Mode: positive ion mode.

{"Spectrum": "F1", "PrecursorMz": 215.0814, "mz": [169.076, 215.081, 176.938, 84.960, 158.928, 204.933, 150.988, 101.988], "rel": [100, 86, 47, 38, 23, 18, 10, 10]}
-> Tentative composition C12H11N2O2+. Retention 2.0 min.

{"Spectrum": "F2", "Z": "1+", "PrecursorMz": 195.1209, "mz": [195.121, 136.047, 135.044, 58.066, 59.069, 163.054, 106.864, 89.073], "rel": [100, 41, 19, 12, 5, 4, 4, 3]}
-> Tentative composition C11H16NO2+. The selected precursor is its M+1 isotope peak. Retention 1.8 min.

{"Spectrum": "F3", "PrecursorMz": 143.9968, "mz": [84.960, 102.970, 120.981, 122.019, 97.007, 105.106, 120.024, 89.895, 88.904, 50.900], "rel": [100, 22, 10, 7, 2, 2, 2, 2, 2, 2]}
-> Likely inorganic or metal-containing ion. Retention 1.7 min.

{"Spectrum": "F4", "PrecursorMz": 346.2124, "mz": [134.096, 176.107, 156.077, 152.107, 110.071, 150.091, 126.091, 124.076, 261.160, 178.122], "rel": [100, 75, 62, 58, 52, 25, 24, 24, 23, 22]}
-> Composition C19H28N3O3+; not identified further. A better scan would help confirm this. Retention 2.5 min.
Annotated peaks: 110.071 C5H8N3+ | 124.076 C7H10NO+ | 126.091 C7H12NO+ | 134.096 C9H12N+ | 150.091 C9H12NO+ | 152.107 C9H14NO+ | 156.077 C6H10N3O2+ | 176.107 C11H14NO+ | 178.122 C11H16NO+ | 261.160 C15H21N2O2+ (loss of C4H7NO)

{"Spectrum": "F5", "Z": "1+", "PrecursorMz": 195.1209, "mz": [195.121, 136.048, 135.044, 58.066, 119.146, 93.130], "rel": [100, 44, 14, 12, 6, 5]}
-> Tentative composition C11H16NO2+. The selected precursor is its M+1 isotope peak. Retention 1.0 min.

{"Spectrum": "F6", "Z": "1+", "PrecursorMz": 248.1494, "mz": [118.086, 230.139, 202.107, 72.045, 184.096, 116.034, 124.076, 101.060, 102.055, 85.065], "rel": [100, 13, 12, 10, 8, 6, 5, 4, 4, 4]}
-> Likely CCOC(=O)CCNC(=O)C(O)C(C)(C)CO (C11H21NO5, [M+H]+). Retention 2.6 min.
Chance of each structure for C11H21NO5 [M+H]+: CCOC(=O)CCNC(=O)C(O)C(C)(C)CO: 74% | none of these: 26%
Annotated peaks: 72.045 C3H6NO+ | 85.065 C5H9O+ | 101.060 C5H9O2+ | 102.055 C4H8NO2+ | 116.034 C4H6NO3+ | 118.086 C5H12NO2+ | 124.076 C7H10NO+ | 184.096 C9H14NO3+ (loss of C2H8O2) | 202.107 C9H16NO4+ (loss of C2H6O) | 230.139 C11H20NO4+ (loss of H2O)

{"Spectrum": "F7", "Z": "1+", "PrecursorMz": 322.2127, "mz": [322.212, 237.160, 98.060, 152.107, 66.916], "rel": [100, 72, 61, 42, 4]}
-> C17H28N3O3+; most likely C17H27N3O3 as [M+H]+. No structure assigned. Retention 2.5 min.
Annotated peaks: 98.060 C5H8NO+ | 152.107 C9H14NO+ | 237.160 C13H21N2O2+ (loss of C4H7NO) | 322.212 precursor

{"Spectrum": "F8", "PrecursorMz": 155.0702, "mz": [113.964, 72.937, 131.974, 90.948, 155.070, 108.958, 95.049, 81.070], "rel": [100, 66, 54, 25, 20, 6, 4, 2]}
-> Composition C8H11O3+; not identified further. Much of the strong signal is not assigned to this ion. Retention 2.2 min.

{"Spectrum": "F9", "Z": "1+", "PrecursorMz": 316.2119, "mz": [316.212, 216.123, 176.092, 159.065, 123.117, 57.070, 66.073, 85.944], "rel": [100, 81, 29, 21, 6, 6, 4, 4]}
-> [M+H]+ of C16H29NO5; best candidate, uncertain: COC(=O)CCC(=O)OCCN1C(C)(C)CC(O)CC1(C)C. Retention 1.4 min.
Chance of each structure for C16H29NO5 [M+H]+: COC(=O)CCC(=O)OCCN1C(C)(C)CC(O)CC1(C)C: 63% | C=C(CC(=O)OC)OOCCN1C(C)(C)CC(O)CC1(C)C: 6% | COC(=O)CCC(=O)OCCN1C(C)(C)CCC(O)C1(C)C: 3% | none of these: 28%
Annotated peaks: 57.070 C4H9+ | 123.117 C9H15+ | 159.065 C7H11O4+ | 176.092 C7H14NO4+ | 216.123 C10H18NO4+ | 316.212 precursor

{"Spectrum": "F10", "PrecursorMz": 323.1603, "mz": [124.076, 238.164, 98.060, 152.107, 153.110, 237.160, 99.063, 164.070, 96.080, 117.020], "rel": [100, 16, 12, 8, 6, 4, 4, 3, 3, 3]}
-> Composition C16H23N2O5+; not identified further. A better scan would help confirm this. Retention 2.5 min.
Annotated peaks: 98.060 C5H8NO+ | 124.076 C7H10NO+ | 152.107 C9H14NO+ | 237.160 C13H21N2O2+ (loss of C3H2O3)

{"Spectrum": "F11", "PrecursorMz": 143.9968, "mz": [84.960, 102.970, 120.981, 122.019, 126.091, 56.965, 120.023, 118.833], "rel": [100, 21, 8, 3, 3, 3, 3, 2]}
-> Likely inorganic or metal-containing ion. Retention 1.0 min.

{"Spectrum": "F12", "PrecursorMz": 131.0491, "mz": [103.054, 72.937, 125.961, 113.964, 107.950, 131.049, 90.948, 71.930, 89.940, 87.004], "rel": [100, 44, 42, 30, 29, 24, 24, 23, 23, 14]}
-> [M+H-H2O]+ of C9H8O2; best candidate, uncertain: Cinnamic acid, O=C(O)C=Cc1ccccc1. Much of the strong signal is not assigned to this ion. Retention 0.9 min.

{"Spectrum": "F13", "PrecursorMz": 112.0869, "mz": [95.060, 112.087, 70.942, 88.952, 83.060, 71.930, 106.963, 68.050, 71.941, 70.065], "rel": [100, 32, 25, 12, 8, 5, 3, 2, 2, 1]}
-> [M+H]+ of C5H9N3; probably Histamine, NCCc1c[nH]cn1 or a near isomer. Retention 0.7 min.
Chance of each structure for C5H9N3 [M+H]+: Histamine, NCCc1c[nH]cn1: 44% | none of these: 56%
Annotated peaks: 83.060 C4H7N2+ (loss of CH3N) | 95.060 C5H7N2+ (loss of NH3) | 112.087 precursor

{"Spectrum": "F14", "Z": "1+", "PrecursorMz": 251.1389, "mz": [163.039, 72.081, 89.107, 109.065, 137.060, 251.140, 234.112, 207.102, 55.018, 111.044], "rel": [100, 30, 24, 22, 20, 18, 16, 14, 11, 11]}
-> [M+H]+ of C13H18N2O3; best candidate, uncertain: Caffeoyl putrescin, NCCCCNC(=O)C=Cc1ccc(O)c(O)c1. Retention 0.9 min.
Chance of each structure for C13H18N2O3 [M+H]+: Caffeoyl putrescin, NCCCCNC(=O)C=Cc1ccc(O)c(O)c1: 58% | 4,4-diamino-1-(3,4-dihydroxyphenyl)hept-1-en-3-one, CCCC(N)(N)C(=O)C=Cc1ccc(O)c(O)c1: 8% | 4,7-diamino-1-(3,4-dihydroxyphenyl)hept-1-en-3-one, NCCCC(N)C(=O)C=Cc1ccc(O)c(O)c1: 5% | N-(1-aminobutyl)-3-(3,4-dihydroxyphenyl)prop-2-enamide, CCCC(N)NC(=O)C=Cc1ccc(O)c(O)c1: 4% | 6,6-diamino-1-(3,4-dihydroxyphenyl)-4-methylhex-1-en-3-one, CC(CC(N)N)C(=O)C=Cc1ccc(O)c(O)c1: 3% | none of these: 22%
Annotated peaks: 55.018 C3H3O+ | 72.081 C4H10N+ | 89.107 C4H13N2+ | 109.065 C7H9O+ | 111.044 C6H7O2+ | 137.060 C8H9O2+ | 163.039 C9H7O3+ (loss of C4H12N2) | 207.102 C12H15O3+ (loss of CH4N2) | 234.112 C13H16NO3+ (loss of NH3) | 251.140 precursor

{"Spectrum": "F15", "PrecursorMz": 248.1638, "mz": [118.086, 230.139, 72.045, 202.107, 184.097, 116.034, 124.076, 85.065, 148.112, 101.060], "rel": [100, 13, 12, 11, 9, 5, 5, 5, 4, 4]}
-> Tentative composition C15H22NO2+. A better scan would help confirm this. Retention 2.6 min.
Chance of each structure for C15H21NO2 [M+H]+: Meperidine, CCOC(=O)C1(c2ccccc2)CCN(C)CC1: 15% | none of these: 85%
Annotated peaks: 72.045 C3H6NO+ | 85.065 C5H9O+ | 101.060 C5H9O2+ | 118.086 C5H12NO2+ | 124.076 C7H10NO+ | 148.112 C10H14N+

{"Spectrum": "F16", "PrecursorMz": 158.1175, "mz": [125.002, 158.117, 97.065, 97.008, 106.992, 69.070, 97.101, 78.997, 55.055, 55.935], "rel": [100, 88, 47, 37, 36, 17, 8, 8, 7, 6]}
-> Composition C8H16NO2+; not identified further. A better scan would help confirm this. Much of the strong signal is not assigned to this ion. Retention 2.0 min.

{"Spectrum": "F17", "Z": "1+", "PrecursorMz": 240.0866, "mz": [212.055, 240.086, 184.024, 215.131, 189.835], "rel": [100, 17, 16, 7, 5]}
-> C11H14NO5+; most likely C11H13NO5 as [M+H]+. No structure assigned. Retention 2.2 min.
Chance of each structure for C11H13NO5 [M+H]+: ethyl 4-ethoxy-3-nitrobenzoate, CCOC(=O)c1ccc(OCC)c([N+](=O)[O-])c1: 22% | diethyl 4-oxo-1H-pyridine-3,5-dicarboxylate, CCOC(=O)c1c[nH]cc(C(=O)OCC)c1=O: 5% | ethyl 3-ethoxy-4-nitrobenzoate, CCOC(=O)c1ccc([N+](=O)[O-])c(OCC)c1: 3% | none of these: 70%
Annotated peaks: 184.024 C7H6NO5+ (loss of C4H8) | 212.055 C9H10NO5+ (loss of C2H4) | 240.086 precursor

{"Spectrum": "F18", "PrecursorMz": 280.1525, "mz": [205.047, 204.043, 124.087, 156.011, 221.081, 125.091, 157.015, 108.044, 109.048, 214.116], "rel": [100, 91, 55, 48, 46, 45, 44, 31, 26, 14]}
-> By mass alone: 124.087 C6H10N3+, 108.044 C6H6NO+. Retention 2.4 min.

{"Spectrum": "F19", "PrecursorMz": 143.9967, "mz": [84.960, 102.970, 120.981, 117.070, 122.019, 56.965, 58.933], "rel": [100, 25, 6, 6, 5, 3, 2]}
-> Likely inorganic or metal-containing ion. Retention 1.3 min.

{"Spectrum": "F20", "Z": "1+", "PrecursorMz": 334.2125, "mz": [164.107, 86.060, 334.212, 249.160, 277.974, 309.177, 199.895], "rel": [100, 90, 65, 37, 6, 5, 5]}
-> C18H28N3O3+; most likely C18H27N3O3 as [M+H]+. No structure assigned. Retention 2.5 min.
Annotated peaks: 86.060 C4H8NO+ | 164.107 C10H14NO+ | 249.160 C14H21N2O2+ (loss of C4H7NO) | 334.212 precursor

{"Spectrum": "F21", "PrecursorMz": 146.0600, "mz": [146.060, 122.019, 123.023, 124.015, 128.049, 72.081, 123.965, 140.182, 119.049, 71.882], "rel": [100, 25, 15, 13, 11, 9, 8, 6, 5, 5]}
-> Composition C9H8NO+; not identified further. Retention 2.3 min.

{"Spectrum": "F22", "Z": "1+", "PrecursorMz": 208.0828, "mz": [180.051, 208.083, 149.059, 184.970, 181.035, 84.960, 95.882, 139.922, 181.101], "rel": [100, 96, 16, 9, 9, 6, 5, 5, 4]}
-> C8H10N5O2+; most likely C8H9N5O2 as [M+H]+. No structure assigned. Retention 1.3 min.
Annotated peaks: 180.051 C6H6N5O2+ (loss of C2H4) | 208.083 precursor

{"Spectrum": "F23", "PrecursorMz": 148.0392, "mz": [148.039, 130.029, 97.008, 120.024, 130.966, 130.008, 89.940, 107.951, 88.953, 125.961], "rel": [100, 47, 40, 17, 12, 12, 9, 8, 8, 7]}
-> C8H6NO2+; most likely C8H5NO2 as [M+H]+. No structure assigned. Retention 2.0 min.

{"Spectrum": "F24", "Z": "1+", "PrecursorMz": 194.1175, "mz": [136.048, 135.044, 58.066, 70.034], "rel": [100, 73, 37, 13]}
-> C11H16NO2+; most likely C11H15NO2 as [M+H]+. No structure assigned. Much of the strong signal is not assigned to this ion. Retention 1.4 min.

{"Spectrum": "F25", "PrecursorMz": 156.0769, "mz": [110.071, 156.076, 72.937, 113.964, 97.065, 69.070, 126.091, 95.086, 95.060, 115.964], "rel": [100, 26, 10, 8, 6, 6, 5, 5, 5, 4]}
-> Likely histidine, NC(Cc1c[nH]cn1)C(=O)O (C6H9N3O2, [M+H]+). Likely class: Carboxylic acids and derivatives. Retention 2.2 min.
Chance of each structure for C6H9N3O2 [M+H]+: histidine, NC(Cc1c[nH]cn1)C(=O)O: 88% | none of these: 12%
Annotated peaks: 69.070 C5H9+ (loss of CHN3O2) | 95.060 C5H7N2+ (loss of CH3NO2) | 110.071 C5H8N3+ histidine immonium | 156.076 precursor

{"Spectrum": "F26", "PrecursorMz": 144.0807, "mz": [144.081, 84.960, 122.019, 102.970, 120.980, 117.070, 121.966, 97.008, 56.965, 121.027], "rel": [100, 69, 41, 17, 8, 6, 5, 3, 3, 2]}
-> Composition C10H10N+; not identified further. A better scan would help confirm this. Much of the strong signal is not assigned to this ion. Retention 1.2 min.

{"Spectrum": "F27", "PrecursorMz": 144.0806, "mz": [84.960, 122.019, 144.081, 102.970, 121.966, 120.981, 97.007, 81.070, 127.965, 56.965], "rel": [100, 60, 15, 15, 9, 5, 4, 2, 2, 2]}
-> Tentative composition C10H10N+. A better scan would help confirm this. Much of the strong signal is not assigned to this ion. Retention 0.9 min.

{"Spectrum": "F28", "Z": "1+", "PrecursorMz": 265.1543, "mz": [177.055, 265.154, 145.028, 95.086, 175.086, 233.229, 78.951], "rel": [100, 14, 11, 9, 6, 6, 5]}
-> Likely Feruloylputrescine, COc1cc(C=CC(=O)NCCCCN)ccc1O (C14H20N2O3, [M+H]+). Retention 1.7 min.
Chance of each structure for C14H20N2O3 [M+H]+: Feruloylputrescine, COc1cc(C=CC(=O)NCCCCN)ccc1O: 82% | none of these: 18%
Annotated peaks: 95.086 C7H11+ | 145.028 C9H5O2+ | 175.086 C10H11N2O+ (loss of C4H10O2) | 177.055 C10H9O3+ feruloyl acylium | 265.154 precursor

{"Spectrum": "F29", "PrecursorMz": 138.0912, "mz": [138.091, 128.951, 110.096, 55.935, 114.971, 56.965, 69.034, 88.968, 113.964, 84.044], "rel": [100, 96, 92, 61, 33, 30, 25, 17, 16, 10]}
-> Composition C8H12NO+; not identified further. Much of the strong signal is not assigned to this ion. Retention 2.4 min.

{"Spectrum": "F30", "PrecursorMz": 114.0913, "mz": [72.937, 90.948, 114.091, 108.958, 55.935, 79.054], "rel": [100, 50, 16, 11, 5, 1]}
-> Tentative composition C6H12NO+. Much of the strong signal is not assigned to this ion. Retention 0.9 min.

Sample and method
Source given for the study: environmental samples
MS platform: Q Exactive
Preparation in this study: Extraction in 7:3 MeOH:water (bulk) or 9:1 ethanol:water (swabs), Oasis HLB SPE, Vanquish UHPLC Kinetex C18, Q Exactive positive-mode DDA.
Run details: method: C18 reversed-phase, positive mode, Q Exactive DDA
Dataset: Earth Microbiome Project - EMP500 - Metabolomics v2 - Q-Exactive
Tags: Earth Microbiome Project, Sequencing, Soil, Sediment, Animal, Water
MassIVE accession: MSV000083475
